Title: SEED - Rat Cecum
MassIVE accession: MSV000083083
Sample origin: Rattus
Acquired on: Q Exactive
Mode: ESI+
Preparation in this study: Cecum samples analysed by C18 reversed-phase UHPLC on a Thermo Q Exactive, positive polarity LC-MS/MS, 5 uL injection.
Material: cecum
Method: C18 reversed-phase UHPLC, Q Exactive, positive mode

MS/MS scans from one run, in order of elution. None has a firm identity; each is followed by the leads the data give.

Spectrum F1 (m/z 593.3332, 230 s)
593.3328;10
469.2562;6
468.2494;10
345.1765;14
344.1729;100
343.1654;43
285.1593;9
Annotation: Ion C33H45N4O6+, likely [M+H]+ of C33H44N4O6; structure open.
Possible structures for C33H44N4O6 [M+H]+ (probability): CCC1=C(C)C(Cc2[nH]c(C=C3N=C(CC4NC(=O)C(C)C4CC)C(C)=C3CCC(=O)O)c(CCC(=O)O)c2C)NC1=O (in silico) (16%) | other (84%)
Fragment ions: 593.3328: precursor | 468.2494: C26H34N3O5+ (loss of C7H11NO) | 344.1729: C19H24N2O4+• | 343.1654: C19H23N2O4+ | 285.1593: C17H21N2O2+

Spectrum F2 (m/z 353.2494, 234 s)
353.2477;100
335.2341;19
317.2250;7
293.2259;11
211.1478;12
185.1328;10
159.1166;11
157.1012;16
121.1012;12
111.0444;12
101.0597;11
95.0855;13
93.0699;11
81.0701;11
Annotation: Composition C24H33O2+; not identified further. Class: Steroids and steroid derivatives.
Fragment ions: 353.2477: precursor | 317.2250: C24H29+ (loss of 2 H2O) | 293.2259: C22H29+ (loss of C2H4O2) | 211.1478: C16H19+ (loss of C8H14O2) | 185.1328: C14H17+ (loss of C10H16O2) | 159.1166: C12H15+ (loss of C12H18O2) | 157.1012: C12H13+ (loss of C12H20O2) | 121.1012: C9H13+ | 111.0444: C6H7O2+ | 101.0597: C5H9O2+ | 95.0855: C7H11+ | 93.0699: C7H9+ | 81.0701: C6H9+

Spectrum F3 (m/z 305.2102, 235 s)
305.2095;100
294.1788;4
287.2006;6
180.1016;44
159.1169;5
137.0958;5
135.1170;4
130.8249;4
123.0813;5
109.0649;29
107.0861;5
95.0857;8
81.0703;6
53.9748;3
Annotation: Ion C19H29O3+, likely [M+H]+ of C19H28O3; structure open. A better scan would help confirm this.
Possible structures for C19H28O3 [M+H]+ (probability): 14 alpha-hydroxytestosterone, CC12CCC(=O)C=C1CCC1C2CCC2(C)C(O)CCC12O (26%) | 16beta,17beta-Dihydroxy-16-methylestr-4-en-3-one, CC1(O)CC2C3CCC4=CC(=O)CCC4C3CCC2(C)C1O (7%) | other (67%)
Fragment ions: 305.2095: precursor | 287.2006: C19H27O2+ (loss of H2O) | 159.1169: C12H15+ (loss of C7H14O3) | 137.0958: C9H13O+ (loss of C10H16O2) | 135.1170: C10H15+ (loss of C9H14O3) | 123.0813: C8H11O+ (loss of C11H18O2) | 109.0649: C7H9O+ (loss of C12H20O2) | 107.0861: C8H11+ (loss of C11H18O3) | 95.0857: C7H11+ | 81.0703: C6H9+

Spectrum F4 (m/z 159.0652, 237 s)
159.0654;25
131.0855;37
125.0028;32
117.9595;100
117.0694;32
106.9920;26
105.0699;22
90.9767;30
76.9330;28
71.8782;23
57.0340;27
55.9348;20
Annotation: Tentative composition C7H11O4+. A better scan would help confirm this.

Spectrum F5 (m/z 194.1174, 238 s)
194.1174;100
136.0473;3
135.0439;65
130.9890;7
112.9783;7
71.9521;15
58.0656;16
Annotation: Ion C11H16NO2+, likely [M]+ of C11H16NO2; structure open.
Possible structures for C11H16NO2 [M]+ (probability): (4-carboxyphenyl)methyl-trimethylazanium, C[N+](C)(C)Cc1ccc(C(=O)O)cc1 (48%) | (3-carboxyphenyl)methyl-trimethylazanium, C[N+](C)(C)Cc1cccc(C(=O)O)c1 (3%) | other (49%)
Fragment ions: 194.1174: precursor | 135.0439: C8H7O2+ (loss of C3H9N) | 58.0656: C3H8N+ (loss of C8H8O2)

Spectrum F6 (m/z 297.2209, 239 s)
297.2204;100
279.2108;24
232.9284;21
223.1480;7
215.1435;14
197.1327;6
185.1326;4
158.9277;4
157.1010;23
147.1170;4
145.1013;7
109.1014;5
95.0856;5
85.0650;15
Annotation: Composition C21H29O+; not identified further. A better scan would help confirm this.
Possible structures (probability): Alfaxalone, CC(=O)C1CCC2C3CCC4CC(O)CCC4(C)C3C(=O)CC12C as [M+H-2H2O]+ (21%) | CC(O)C1CCC2C3=CC=C4CC(O)CC(O)C4(C)C3CCC21C as [M+H-2H2O]+ (14%) | CC(O)C1=CCC2C3CC=C4C(O)C(O)CCC4(C)C3CCC12C as [M+H-2H2O]+ (7%) | 16-Dehydropregnenolone, CC(=O)C1=CCC2C3CC=C4CC(O)CCC4(C)C3CCC12C as [M+H-H2O]+ (6%) | CC(=O)C1CCC2C3=CC=C4C=CCCC4(C)C3CCC12C as [M+H]+ (5%) | other (47%)
Fragment ions: 297.2204: precursor | 279.2108: C21H27+ (loss of H2O) | 223.1480: C17H19+ (loss of C4H10O) | 215.1435: C15H19O+ (loss of C6H10) | 197.1327: C15H17+ (loss of C6H12O) | 185.1326: C14H17+ (loss of C7H12O) | 157.1010: C12H13+ (loss of C9H16O) | 147.1170: C11H15+ (loss of C10H14O) | 145.1013: C11H13+ (loss of C10H16O) | 109.1014: C8H13+ (loss of C13H16O) | 95.0856: C7H11+ | 85.0650: C5H9O+

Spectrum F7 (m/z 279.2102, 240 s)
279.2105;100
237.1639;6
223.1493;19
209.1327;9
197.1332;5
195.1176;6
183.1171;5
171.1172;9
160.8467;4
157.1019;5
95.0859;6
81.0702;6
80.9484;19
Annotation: Tentative composition C21H27+.
Fragment ions: 279.2105: precursor | 237.1639: C18H21+ (loss of C3H6) | 209.1327: C16H17+ (loss of C5H10) | 197.1332: C15H17+ (loss of C6H10) | 195.1176: C15H15+ (loss of C6H12) | 183.1171: C14H15+ (loss of C7H12) | 171.1172: C13H15+ (loss of C8H12) | 157.1019: C12H13+ (loss of C9H14) | 95.0859: C7H11+ (loss of C14H16) | 81.0702: C6H9+ (loss of C15H18)

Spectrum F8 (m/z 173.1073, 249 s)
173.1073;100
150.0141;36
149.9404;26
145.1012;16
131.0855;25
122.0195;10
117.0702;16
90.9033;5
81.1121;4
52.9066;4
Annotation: Composition C11H13N2+; not identified further.

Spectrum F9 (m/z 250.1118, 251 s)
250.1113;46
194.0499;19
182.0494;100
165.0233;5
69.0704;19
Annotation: Tentatively N-(3-methylbut-2-enyl)-2-methylsulfanyl-7H-purin-6-amine, CSc1nc(NCC=C(C)C)c2[nH]cnc2n1 (C11H15N5S, [M+H]+).
Possible structures for C11H15N5S [M+H]+ (probability): N-(3-methylbut-2-enyl)-2-methylsulfanyl-7H-purin-6-amine, CSc1nc(NCC=C(C)C)c2[nH]cnc2n1 (61%) | other (39%)
Fragment ions: 250.1113: precursor | 194.0499: C7H8N5S+ (loss of C4H8) | 182.0494: C6H8N5S+ (loss of C5H8) | 165.0233: C6H5N4S+ (loss of C5H11N) | 69.0704: C5H9+ (loss of C6H7N5S)

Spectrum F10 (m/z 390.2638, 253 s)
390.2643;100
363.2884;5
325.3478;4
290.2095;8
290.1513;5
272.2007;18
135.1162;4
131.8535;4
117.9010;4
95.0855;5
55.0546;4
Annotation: Tentative composition C23H36NO4+.
Possible structures for C23H35NO4 [M+H]+ (probability): CC(C)(C)OC(=O)N1CC2C3CC(=O)CC3(C)CCC2C2(C)CCC(O)C=C12 (16%) | CC(C)(C)OC(=O)N1C2COCC1CC(C(=O)C1C3CC4CC(C3)CC1C4)C2 (4%) | other (80%)
Fragment ions: 390.2643: precursor | 290.1513: C17H22O4+• | 272.2007: C18H26NO+ (loss of C5H10O3) | 135.1162: C10H15+ | 95.0855: C7H11+ | 55.0546: C4H7+

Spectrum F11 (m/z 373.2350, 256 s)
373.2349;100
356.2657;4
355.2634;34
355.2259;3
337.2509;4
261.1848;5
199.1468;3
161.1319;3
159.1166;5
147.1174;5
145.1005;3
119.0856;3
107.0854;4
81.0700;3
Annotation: Tentative composition C21H34NaO4+.

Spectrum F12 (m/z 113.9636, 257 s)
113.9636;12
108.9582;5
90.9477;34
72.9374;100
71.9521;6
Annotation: Probably not a sample metabolite as such: iron adduct ion, FeC2H4NO+.

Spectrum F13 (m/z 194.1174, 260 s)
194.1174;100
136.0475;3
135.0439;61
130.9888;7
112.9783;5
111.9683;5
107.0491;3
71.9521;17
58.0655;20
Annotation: Ion C11H16NO2+, likely [M]+ of C11H16NO2; structure open.
Possible structures for C11H16NO2 [M]+ (probability): (4-carboxyphenyl)methyl-trimethylazanium, C[N+](C)(C)Cc1ccc(C(=O)O)cc1 (48%) | (3-carboxyphenyl)methyl-trimethylazanium, C[N+](C)(C)Cc1cccc(C(=O)O)c1 (3%) | other (49%)
Fragment ions: 194.1174: precursor | 135.0439: C8H7O2+ (loss of C3H9N) | 107.0491: C7H7O+ (loss of C4H9NO) | 58.0655: C3H8N+ (loss of C8H8O2)

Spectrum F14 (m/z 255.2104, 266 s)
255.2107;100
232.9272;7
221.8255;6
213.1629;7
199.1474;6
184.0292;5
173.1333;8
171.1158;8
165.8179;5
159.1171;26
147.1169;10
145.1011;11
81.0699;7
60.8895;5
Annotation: Tentatively androst-5-en-3beta,17beta-diol, CC12CCC(O)CC1=CCC1C2CCC2(C)C(O)CCC12 or a related isomer (C19H30O2, [M+H-2H2O]+). Class: Steroids and steroid derivatives.
Possible structures for C19H30O2 [M+H-2H2O]+ (probability): androst-5-en-3beta,17beta-diol, CC12CCC(O)CC1=CCC1C2CCC2(C)C(O)CCC12 (37%) | CC12C=CCC1C1C(O)CC3CC(O)CCC3(C)C1CC2 (13%) | Cetadiol, CC12CCC3C(CC=C4CC(O)CCC43C)C1CC(O)C2 (5%) | other (45%)
Fragment ions: 255.2107: precursor | 213.1629: C16H21+ (loss of C3H6) | 199.1474: C15H19+ (loss of C4H8) | 173.1333: C13H17+ (loss of C6H10) | 171.1158: C13H15+ (loss of C6H12) | 159.1171: C12H15+ (loss of C7H12) | 147.1169: C11H15+ (loss of C8H12) | 145.1011: C11H13+ (loss of C8H14) | 81.0699: C6H9+ (loss of C13H18)

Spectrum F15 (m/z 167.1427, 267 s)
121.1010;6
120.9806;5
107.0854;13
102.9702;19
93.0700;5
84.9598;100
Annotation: Tentative composition C11H19O+. Another ion of the same compound would help confirm this. Some main peaks are unassigned, so the spectrum may be mixed.

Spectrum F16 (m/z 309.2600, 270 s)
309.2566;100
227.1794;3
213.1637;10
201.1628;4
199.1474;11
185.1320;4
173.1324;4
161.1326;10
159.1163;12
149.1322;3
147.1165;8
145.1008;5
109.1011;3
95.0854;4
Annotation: Small ions: 149.1322 C11H17+, 109.1011 C8H13+, 95.0854 C7H11+.

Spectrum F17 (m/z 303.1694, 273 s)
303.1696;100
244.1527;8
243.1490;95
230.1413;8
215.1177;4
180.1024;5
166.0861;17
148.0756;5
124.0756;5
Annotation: Tentatively CCC1=C(C)C(=O)NC1=Cc1[nH]c(C)c(CCC(=O)O)c1C or a related isomer (C17H22N2O3, [M+H]+). Class: Tetrapyrroles and derivatives.
Possible structures for C17H22N2O3 [M+H]+ (probability): CCC1=C(C)C(=O)NC1=Cc1[nH]c(C)c(CCC(=O)O)c1C (29%) | CCC1=C(CC)C(=Cc2[nH]cc(CCC(=O)O)c2C)NC1=O (5%) | CCC1=C(C)C(=O)NC1=Cc1cc(C)c(CCCC(=O)O)[nH]1 (4%) | other (62%)
Fragment ions: 303.1696: precursor | 243.1490: C15H19N2O+ (loss of C2H4O2) | 215.1177: C13H15N2O+ (loss of C4H8O2) | 180.1024: C10H14NO2+ (loss of C7H9NO) | 166.0861: C9H12NO2+ (loss of C8H11NO) | 148.0756: C9H10NO+ (loss of C8H13NO2) | 124.0756: C7H10NO+ (loss of C10H13NO2)

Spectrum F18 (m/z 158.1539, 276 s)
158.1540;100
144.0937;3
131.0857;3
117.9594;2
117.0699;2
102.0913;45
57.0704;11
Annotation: Ion C9H20NO+, likely [M+H]+ of C9H19NO; structure open. A better scan would help confirm this.
Fragment ions: 158.1540: precursor | 102.0913: C5H12NO+ (loss of C4H8) | 57.0704: C4H9+ (loss of C5H11NO)

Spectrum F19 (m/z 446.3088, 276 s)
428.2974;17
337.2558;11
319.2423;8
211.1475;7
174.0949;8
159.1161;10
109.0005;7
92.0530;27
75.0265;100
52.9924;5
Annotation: Tentative composition C27H44NO2S+.
Possible structures for C27H45NO3S [M+H-H2O]+ (probability): CSCCNC(=O)CCC(C)C1CCC2C3C(=O)CC4CC(O)CCC4(C)C3CCC12C (in silico) (14%) | other (86%)
Fragment ions: 428.2974: C27H42NOS+ (loss of H2O) | 337.2558: C21H37OS+ (loss of C6H7NO) | 319.2423: C24H31+ (loss of C3H13NO2S) | 211.1475: C16H19+ | 174.0949: C8H16NOS+ | 159.1161: C12H15+ | 92.0530: C3H10NS+ | 75.0265: C3H7S+

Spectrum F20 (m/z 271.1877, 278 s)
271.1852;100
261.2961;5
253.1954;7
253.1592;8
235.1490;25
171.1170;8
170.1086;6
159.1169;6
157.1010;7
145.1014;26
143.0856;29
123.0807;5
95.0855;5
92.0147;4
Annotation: Likely inorganic or metal-containing ion. A better scan would help confirm this.

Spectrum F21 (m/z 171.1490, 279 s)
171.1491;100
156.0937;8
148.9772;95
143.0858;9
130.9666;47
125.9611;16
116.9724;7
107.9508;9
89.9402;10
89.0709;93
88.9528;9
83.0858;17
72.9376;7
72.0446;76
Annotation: Tentative composition C9H19N2O+.
Fragment ions: 171.1491: precursor | 89.0709: C3H9N2O+ (loss of C6H10) | 83.0858: C6H11+ (loss of C3H8N2O) | 72.0446: C3H6NO+ (loss of C6H13N)

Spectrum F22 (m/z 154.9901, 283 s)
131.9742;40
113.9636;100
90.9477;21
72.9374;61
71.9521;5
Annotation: Likely inorganic or metal-containing ion.

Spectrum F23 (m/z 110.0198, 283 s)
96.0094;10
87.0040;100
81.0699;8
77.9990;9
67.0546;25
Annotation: Probably not a sample metabolite as such: magnesium adduct ion, MgC2H4N3O+. A better scan would help confirm this.

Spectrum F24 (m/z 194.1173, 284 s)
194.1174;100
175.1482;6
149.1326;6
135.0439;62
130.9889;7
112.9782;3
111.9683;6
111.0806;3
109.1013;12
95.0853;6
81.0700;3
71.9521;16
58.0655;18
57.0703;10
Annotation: Ion C11H16NO2+, likely [M]+ of C11H16NO2; structure open.
Possible structures for C11H16NO2 [M]+ (probability): (4-carboxyphenyl)methyl-trimethylazanium, C[N+](C)(C)Cc1ccc(C(=O)O)cc1 (46%) | other (54%)
Fragment ions: 194.1174: precursor | 135.0439: C8H7O2+ (loss of C3H9N) | 111.0806: C7H11O+ (loss of C4H5NO) | 109.1013: C8H13+ (loss of C3H3NO2) | 95.0853: C7H11+ (loss of C4H5NO2) | 81.0700: C6H9+ (loss of C5H7NO2) | 58.0655: C3H8N+ (loss of C8H8O2) | 57.0703: C4H9+ (loss of C7H7NO2)

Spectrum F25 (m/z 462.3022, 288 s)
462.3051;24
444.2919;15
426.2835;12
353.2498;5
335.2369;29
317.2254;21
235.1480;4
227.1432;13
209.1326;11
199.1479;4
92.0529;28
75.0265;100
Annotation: Tentatively CSCCNC(=O)CCC(C)C1CCC2C3C(=O)CC4CC(O)CCC4(C)C3CC(O)C12C (C27H45NO4S, [M+H-H2O]+).
Possible structures for C27H45NO4S [M+H-H2O]+ (probability): CSCCNC(=O)CCC(C)C1CCC2C3C(=O)CC4CC(O)CCC4(C)C3CC(O)C12C (58%) | other (42%)
Fragment ions: 462.3051: precursor | 444.2919: C27H42NO2S+ (loss of H2O) | 426.2835: C27H40NOS+ (loss of 2 H2O) | 353.2498: C21H37O2S+ (loss of C6H7NO) | 335.2369: C24H31O+ (loss of C3H13NO2S) | 317.2254: C24H29+ (loss of C3H15NO3S) | 235.1480: C18H19+ | 227.1432: C16H19O+ | 209.1326: C16H17+ | 199.1479: C15H19+ | 92.0529: C3H10NS+ | 75.0265: C3H7S+

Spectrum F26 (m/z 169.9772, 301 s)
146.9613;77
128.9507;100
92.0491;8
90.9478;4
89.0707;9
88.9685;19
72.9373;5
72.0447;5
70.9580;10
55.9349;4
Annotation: Likely inorganic or metal-containing ion.

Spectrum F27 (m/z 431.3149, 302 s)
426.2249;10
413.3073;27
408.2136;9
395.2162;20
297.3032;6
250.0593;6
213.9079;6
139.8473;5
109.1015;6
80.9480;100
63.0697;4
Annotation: Composition C27H43O4+; not identified further. A better scan would help confirm this. Some main peaks are unassigned, so the spectrum may be mixed.

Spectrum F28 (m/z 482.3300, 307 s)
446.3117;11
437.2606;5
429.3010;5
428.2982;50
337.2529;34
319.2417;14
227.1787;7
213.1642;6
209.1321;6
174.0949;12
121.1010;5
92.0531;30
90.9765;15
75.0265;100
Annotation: Tentatively CSCCNC(=O)CCC(C)C1CCC2C3C(O)CC4CC(O)CCC4(C)C3CC(O)C12C (C27H47NO4S, [M+H]+). Class: Steroids and steroid derivatives.
Possible structures for C27H47NO4S [M+H]+ (probability): CSCCNC(=O)CCC(C)C1CCC2C3C(O)CC4CC(O)CCC4(C)C3CC(O)C12C (52%) | CSCCNC(=O)CCC(C)C1CCC2C3C(O)C(O)C4CC(O)CCC4(C)C3CCC12C (23%) | other (25%)
Fragment ions: 428.2982: C27H42NOS+ (loss of 3 H2O) | 337.2529: C24H33O+ (loss of C3H15NO3S) | 319.2417: C24H31+ (loss of C3H17NO4S) | 227.1787: C17H23+ | 213.1642: C16H21+ | 209.1321: C16H17+ | 174.0949: C8H16NOS+ | 121.1010: C9H13+ | 92.0531: C3H10NS+ | 75.0265: C3H7S+

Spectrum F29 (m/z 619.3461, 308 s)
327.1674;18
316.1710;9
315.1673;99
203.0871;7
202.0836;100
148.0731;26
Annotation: Likely Stercobilinogen, CCC1C(=O)NC(Cc2[nH]c(Cc3[nH]c(CC4NC(=O)C(C)C4CC)c(C)c3CCC(=O)O)c(CCC(=O)O)c2C)C1C (C33H48N4O6, [M+Na]+).
Possible structures for C33H48N4O6 [M+Na]+ (probability): Stercobilinogen, CCC1C(=O)NC(Cc2[nH]c(Cc3[nH]c(CC4NC(=O)C(C)C4CC)c(C)c3CCC(=O)O)c(CCC(=O)O)c2C)C1C (77%) | other (23%)
Fragment ions: 202.0836: C10H13NNaO2+ | 148.0731: C7H11NNaO+
